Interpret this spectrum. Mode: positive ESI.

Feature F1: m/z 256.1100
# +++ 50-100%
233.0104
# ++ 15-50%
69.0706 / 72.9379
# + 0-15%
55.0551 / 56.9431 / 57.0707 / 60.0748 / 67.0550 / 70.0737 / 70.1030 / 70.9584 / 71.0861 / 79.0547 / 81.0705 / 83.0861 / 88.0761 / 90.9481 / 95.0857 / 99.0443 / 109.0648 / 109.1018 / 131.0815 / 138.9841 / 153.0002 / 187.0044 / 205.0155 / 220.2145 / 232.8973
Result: Best ion formula, uncertain: C13H19ClNO2+. The call may need more than this one scan. Some main peaks are unassigned, so the spectrum may be mixed. Retention 1.7 min.

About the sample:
Source given for the study: chemicals
Acquired on: Q Exactive Plus
Study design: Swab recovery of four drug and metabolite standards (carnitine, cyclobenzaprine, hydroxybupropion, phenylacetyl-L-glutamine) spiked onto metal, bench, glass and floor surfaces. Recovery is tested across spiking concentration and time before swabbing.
Dose: 50 uM
Material: phenylacetyl L-glutamine
Time: 45 min
Setting: Floor surface
Title: Swabbing Project Massive Documents data
